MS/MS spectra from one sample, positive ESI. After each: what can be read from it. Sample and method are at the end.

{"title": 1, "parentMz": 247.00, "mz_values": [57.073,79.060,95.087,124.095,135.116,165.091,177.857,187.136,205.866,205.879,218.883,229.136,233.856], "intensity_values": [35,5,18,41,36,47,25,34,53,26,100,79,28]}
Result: Likely inorganic or metal-containing ion. A better scan would help confirm this. Retention 992 s.

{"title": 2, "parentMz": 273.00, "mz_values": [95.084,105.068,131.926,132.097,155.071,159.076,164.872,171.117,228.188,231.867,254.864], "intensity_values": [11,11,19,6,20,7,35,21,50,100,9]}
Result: Likely inorganic or metal-containing ion. A better scan would help confirm this. Retention 992 s.

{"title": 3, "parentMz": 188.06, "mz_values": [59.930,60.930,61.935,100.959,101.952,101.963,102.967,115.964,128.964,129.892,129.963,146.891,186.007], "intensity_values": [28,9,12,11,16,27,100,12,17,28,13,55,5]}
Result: Likely inorganic or metal-containing ion. A better scan would help confirm this. Retention 992 s.

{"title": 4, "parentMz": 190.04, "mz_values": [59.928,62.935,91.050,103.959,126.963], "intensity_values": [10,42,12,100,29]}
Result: Likely inorganic or metal-containing ion. A better scan would help confirm this. Retention 992 s.

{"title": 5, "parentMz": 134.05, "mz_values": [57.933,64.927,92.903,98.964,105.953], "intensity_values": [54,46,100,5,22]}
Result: Likely inorganic or metal-containing ion. Retention 993 s.

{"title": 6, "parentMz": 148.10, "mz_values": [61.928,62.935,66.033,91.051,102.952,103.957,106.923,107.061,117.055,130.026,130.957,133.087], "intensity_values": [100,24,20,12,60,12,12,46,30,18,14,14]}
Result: Likely inorganic or metal-containing ion. A better scan would help confirm this. Retention 993 s.

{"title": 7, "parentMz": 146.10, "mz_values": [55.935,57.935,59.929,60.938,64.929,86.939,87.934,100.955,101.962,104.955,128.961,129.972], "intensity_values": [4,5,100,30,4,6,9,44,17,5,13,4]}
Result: Likely inorganic or metal-containing ion. Retention 993 s.

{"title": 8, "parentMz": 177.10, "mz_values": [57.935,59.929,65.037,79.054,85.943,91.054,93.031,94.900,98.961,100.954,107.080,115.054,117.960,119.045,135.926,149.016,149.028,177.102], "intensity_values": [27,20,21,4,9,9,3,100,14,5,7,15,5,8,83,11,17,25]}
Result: Formula: undetermined. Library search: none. Retention 993 s.

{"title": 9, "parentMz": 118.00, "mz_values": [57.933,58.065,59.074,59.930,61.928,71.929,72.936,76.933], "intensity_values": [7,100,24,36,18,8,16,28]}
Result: Likely inorganic or metal-containing ion. A better scan would help confirm this. Retention 993 s.

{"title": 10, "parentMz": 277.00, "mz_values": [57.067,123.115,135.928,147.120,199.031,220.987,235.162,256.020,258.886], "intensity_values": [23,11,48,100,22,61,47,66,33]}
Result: Likely inorganic or metal-containing ion. A better scan would help confirm this. Retention 994 s.

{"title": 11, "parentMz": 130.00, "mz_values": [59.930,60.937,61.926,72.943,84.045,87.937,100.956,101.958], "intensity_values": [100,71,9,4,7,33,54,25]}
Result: Likely inorganic or metal-containing ion. Retention 994 s.

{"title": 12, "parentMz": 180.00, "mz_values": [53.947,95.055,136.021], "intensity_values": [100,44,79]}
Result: Likely inorganic or metal-containing ion. A better scan would help confirm this. Retention 994 s.

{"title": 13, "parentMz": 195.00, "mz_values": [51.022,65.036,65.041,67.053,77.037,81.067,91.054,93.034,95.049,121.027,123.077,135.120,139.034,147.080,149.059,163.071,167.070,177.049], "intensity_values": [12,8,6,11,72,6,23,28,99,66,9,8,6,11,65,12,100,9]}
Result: Formula: undetermined. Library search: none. Retention 994 s.

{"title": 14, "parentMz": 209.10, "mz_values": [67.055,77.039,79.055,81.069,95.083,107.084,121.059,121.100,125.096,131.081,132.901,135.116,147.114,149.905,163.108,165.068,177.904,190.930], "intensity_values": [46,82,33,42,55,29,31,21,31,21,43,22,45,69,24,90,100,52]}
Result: Likely inorganic or metal-containing ion. A better scan would help confirm this. Retention 994 s.

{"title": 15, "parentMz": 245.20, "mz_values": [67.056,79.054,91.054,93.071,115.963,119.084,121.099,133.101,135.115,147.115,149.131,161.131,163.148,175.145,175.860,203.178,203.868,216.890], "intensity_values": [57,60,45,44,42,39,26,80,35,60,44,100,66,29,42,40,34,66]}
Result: Likely inorganic or metal-containing ion. A better scan would help confirm this. Retention 994 s.

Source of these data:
Sample origin: Mus musculus
Mass spectrometer: ABI Sciex 5600 TripleTOF
This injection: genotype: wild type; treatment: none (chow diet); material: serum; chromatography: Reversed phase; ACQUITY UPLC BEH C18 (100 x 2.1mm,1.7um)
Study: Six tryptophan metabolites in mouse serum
